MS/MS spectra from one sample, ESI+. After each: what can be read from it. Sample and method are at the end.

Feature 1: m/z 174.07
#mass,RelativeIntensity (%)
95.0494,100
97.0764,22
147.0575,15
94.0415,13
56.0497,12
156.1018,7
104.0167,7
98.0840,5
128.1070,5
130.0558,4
Small ions: 97.0764 C5H9N2+, 95.0494 C6H7O+, 56.0497 C3H6N+. Formula: undetermined. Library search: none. RT = 9.2 min

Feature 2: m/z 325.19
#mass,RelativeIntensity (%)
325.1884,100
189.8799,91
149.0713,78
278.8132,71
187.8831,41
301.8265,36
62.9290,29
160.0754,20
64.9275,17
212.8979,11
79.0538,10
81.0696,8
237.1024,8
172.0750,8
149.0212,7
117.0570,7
Small ions: 160.0754 C10H10NO+, 81.0696 C6H9+, 79.0538 C6H7+. Formula: undetermined. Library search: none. RT = 8.5 min

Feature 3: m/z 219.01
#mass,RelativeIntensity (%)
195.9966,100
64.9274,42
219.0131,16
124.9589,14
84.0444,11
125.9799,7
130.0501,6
Formula: undetermined. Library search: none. RT = 9.1 min

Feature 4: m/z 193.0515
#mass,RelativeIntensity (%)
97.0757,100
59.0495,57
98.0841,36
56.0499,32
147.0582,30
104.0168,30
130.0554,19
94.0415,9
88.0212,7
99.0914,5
Small ions: 59.0495 C3H7O+. Formula: undetermined. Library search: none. RT = 9.3 min

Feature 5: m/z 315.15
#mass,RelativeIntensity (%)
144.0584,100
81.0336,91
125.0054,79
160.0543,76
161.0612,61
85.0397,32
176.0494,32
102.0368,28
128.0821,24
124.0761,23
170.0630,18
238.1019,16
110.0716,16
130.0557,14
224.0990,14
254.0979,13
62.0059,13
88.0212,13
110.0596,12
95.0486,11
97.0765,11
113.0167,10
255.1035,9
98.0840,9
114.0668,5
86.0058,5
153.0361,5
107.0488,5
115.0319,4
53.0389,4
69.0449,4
Small ions: 128.0821 C5H10N3O+, 124.0761 C7H10NO+, 110.0716 C5H8N3+, 110.0596 C6H8NO+, 97.0765 C5H9N2+, 85.0397 C3H5N2O+, 81.0336 C5H5O+. Often a marker: 110.0716 (histidine immonium); isomers are possible. Formula: undetermined. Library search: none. RT = 9.2 min

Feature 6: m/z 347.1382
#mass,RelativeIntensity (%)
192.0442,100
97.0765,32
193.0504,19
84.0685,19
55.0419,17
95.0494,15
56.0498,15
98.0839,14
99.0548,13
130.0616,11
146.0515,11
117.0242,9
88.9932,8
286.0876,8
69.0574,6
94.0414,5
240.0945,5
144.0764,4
Small ions: 99.0548 C4H7N2O+, 97.0765 C5H9N2+, 95.0494 C6H7O+, 56.0498 C3H6N+. Formula: undetermined. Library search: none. RT = 9.3 min

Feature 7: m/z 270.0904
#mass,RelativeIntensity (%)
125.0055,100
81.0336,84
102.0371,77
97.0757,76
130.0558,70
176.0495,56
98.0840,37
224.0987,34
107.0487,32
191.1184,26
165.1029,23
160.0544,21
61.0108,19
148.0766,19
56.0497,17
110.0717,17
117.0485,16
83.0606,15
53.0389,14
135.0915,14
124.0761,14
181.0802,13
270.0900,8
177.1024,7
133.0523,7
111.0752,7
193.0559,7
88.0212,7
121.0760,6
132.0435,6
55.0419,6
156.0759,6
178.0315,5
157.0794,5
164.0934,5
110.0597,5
Small ions: 135.0915 C8H11N2+, 124.0761 C7H10NO+, 121.0760 C7H9N2+, 110.0717 C5H8N3+, 107.0487 C7H7O+, 97.0757 C5H9N2+, 83.0606 C4H7N2+, 81.0336 C5H5O+, 56.0497 C3H6N+, 53.0389 C4H5+. Often a marker: 110.0717 (histidine immonium); isomers are possible. Formula: undetermined. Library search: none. RT = 9.2 min

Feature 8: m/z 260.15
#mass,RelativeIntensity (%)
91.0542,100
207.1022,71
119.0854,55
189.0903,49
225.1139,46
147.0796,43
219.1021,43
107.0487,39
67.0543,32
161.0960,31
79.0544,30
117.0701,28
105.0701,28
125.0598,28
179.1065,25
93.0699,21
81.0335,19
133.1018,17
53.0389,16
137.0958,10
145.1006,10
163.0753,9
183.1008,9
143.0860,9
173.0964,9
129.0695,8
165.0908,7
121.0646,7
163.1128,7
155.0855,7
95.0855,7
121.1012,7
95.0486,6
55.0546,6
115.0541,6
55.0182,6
Small ions: 137.0958 C9H13O+, 125.0598 C7H9O2+, 121.1012 C9H13+, 95.0855 C7H11+, 93.0699 C7H9+, 81.0335 C5H5O+, 79.0544 C6H7+, 67.0543 C5H7+, 55.0546 C4H7+, 55.0182 C3H3O+, 53.0389 C4H5+. Formula: undetermined. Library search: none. RT = 9.4 min

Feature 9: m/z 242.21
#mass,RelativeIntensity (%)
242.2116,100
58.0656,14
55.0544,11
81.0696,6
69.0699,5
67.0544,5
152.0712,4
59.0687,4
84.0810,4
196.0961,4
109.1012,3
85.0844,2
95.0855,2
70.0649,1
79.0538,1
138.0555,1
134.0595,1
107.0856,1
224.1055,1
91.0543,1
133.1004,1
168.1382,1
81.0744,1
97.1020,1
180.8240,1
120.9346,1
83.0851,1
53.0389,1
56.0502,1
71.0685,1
Small ions: 168.1382 C10H18NO+, 109.1012 C8H13+, 95.0855 C7H11+, 84.0810 C5H10N+, 83.0851 C6H11+, 81.0696 C6H9+, 70.0649 C4H8N+, 69.0699 C5H9+, 67.0544 C5H7+, 58.0656 C3H8N+, 55.0544 C4H7+, 53.0389 C4H5+. Often a marker: 84.0810 (lysine or pipecolate immonium); isomers are possible. Formula: undetermined. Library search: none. RT = 8.6 min

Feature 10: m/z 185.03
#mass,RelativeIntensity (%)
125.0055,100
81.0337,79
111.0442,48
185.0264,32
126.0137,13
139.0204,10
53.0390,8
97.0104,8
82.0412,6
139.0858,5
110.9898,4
Formula: undetermined. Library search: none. RT = 9.2 min

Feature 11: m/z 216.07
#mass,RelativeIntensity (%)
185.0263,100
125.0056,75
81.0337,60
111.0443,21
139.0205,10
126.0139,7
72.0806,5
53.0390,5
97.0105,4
Small ions: 111.0443 C6H7O2+, 81.0337 C5H5O+, 72.0806 C4H10N+. Formula: undetermined. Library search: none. RT = 9.1 min

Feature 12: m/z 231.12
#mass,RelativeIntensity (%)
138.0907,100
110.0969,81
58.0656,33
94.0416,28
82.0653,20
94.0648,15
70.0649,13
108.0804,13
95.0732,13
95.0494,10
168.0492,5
Small ions: 108.0804 C7H10N+, 94.0648 C6H8N+, 82.0653 C5H8N+, 70.0649 C4H8N+. Formula: undetermined. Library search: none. RT = 9.3 min

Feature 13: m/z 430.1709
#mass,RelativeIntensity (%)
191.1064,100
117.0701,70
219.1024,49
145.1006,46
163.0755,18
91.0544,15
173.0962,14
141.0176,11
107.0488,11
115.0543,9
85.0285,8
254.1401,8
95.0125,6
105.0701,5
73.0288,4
Small ions: 117.0701 C9H9+, 115.0543 C9H7+, 107.0488 C7H7O+, 105.0701 C8H9+, 95.0125 C5H3O2+, 91.0544 C7H7+, 85.0285 C4H5O2+. Often a marker: 91.0544 (benzyl or tropylium); isomers are possible. Formula: undetermined. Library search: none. RT = 8.6 min

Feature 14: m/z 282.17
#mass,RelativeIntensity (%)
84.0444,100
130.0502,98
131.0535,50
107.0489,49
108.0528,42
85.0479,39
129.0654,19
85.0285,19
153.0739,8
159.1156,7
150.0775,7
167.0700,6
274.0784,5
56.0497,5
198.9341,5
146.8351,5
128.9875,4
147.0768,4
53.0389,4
Small ions: 150.0775 C6H8N5+, 130.0502 C5H8NO3+, 107.0489 C7H7O+, 85.0285 C4H5O2+, 84.0444 C4H6NO+. Often a marker: 84.0444 (glutamate or glutamine fragment); isomers are possible. Formula: undetermined. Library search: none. RT = 8.6 min

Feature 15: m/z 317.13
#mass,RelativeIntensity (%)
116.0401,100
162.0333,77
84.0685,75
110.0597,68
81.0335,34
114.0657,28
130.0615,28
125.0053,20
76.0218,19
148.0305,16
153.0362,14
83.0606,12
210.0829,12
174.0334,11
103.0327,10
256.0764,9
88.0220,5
Small ions: 110.0597 C6H8NO+, 83.0606 C4H7N2+, 81.0335 C5H5O+. Formula: undetermined. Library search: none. RT = 8.7 min

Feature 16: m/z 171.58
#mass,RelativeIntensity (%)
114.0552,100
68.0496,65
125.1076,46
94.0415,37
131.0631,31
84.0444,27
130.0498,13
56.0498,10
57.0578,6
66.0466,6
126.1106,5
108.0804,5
Formula: undetermined. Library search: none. RT = 9.4 min

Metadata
Organism or sample type: Homo sapiens
MS platform: Q Exactive
Study design: Spot urine samples from patients in a resistant hypertension study were profiled by LC-MS/MS to validate screening for antihypertensive drugs and to annotate endogenous molecular families. The samples are observational with no intervention group; a pooled sample is also included.
Preparation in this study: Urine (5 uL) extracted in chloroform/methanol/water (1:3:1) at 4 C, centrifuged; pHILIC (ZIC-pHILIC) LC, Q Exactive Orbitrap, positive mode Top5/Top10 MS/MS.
Extract: chloroform/methanol/water (1:3:1)
Method: pHILIC, Q Exactive, positive mode MS/MS
Smoking: ExSmoker
Clinical group: resistant hypertension patients
Material: urine
Title: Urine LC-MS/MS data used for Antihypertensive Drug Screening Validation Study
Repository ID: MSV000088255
